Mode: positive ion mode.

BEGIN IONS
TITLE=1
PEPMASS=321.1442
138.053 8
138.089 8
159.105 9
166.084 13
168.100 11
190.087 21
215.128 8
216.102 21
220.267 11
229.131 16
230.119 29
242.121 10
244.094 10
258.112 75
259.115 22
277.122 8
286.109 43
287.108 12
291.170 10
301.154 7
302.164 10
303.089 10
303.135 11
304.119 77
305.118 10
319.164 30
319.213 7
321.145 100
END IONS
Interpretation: Composition C16H21N2O5+; not identified further. Eluted at 3.6 min.

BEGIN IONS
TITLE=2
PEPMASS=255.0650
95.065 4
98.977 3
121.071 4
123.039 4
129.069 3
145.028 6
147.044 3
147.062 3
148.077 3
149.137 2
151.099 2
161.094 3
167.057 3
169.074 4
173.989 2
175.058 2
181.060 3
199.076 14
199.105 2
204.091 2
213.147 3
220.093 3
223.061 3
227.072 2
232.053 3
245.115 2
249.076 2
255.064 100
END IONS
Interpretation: Best ion formula, uncertain: C15H11O4+. Eluted at 3.7 min.

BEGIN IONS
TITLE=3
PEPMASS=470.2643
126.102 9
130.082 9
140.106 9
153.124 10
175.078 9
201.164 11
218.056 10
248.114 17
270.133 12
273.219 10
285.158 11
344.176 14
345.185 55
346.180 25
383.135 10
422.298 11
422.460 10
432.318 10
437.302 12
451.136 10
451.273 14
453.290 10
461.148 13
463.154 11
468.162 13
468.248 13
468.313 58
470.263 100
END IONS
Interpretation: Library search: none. No formula scored well. Fragments with one fitting formula: 140.106 C8H14NO+, 126.102 C6H12N3+. Eluted at 3.7 min.

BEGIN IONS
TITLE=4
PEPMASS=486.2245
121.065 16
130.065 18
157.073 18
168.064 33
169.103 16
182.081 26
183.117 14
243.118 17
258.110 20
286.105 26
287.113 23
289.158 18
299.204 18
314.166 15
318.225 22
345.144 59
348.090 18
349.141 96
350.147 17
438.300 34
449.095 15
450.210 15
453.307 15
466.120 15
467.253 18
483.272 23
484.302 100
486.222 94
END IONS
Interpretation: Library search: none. No formula scored well. Fragments with one fitting formula: 130.065 C9H8N+, 121.065 C8H9O+. Often a marker: 130.065 (indole methylene); isomers are possible. Eluted at 3.7 min.

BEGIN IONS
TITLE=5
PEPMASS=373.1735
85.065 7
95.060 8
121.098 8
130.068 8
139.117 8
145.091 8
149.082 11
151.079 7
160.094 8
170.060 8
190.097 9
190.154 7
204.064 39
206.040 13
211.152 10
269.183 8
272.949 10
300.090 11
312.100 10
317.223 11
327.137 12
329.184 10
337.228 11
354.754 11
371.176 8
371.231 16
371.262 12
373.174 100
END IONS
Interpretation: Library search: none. No formula scored well. Precursor loses CO2 to 329.184. Fragments with one fitting formula: 149.082 C7H9N4+, 95.060 C5H7N2+, 85.065 C5H9O+. Eluted at 3.8 min.

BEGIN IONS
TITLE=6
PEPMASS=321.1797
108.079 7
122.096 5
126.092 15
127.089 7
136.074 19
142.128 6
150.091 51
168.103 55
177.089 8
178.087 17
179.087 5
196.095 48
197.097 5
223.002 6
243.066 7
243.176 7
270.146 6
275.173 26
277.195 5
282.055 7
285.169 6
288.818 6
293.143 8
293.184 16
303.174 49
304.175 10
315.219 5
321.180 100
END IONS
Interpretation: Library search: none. No formula scored well. Precursor loses CO to 293.184, CH2O2 to 275.173. Fragments with one fitting formula: 150.091 C9H12NO+, 122.096 C8H12N+. Eluted at 3.8 min.

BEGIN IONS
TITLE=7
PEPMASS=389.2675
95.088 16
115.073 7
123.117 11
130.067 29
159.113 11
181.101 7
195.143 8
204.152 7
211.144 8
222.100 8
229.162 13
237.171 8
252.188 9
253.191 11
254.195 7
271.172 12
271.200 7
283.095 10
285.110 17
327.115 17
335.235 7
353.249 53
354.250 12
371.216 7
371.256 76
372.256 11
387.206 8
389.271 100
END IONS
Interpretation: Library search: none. No formula scored well. Precursor loses H2O to 371.256. Fragments with one fitting formula: 159.113 C7H15N2O2+, 123.117 C9H15+. Eluted at 3.8 min.

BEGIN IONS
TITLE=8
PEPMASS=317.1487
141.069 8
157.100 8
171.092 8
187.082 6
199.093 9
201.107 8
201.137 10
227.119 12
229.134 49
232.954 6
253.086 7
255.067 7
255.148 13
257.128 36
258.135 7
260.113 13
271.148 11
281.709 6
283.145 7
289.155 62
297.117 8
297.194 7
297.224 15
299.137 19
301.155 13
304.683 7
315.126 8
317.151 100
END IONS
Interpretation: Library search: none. No formula scored well. Precursor loses H2O to 299.137, CO to 289.155, C2H4O2 to 257.128, C6H10O4 to 171.092. Fragments with one fitting formula: 171.092 C11H11N2+, 141.069 C11H9+. Eluted at 3.8 min.

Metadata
Species: Mus musculus
Instrument: Bruker impact HD (Q-TOF)
Sample: time: embryonic day 15.5
Title: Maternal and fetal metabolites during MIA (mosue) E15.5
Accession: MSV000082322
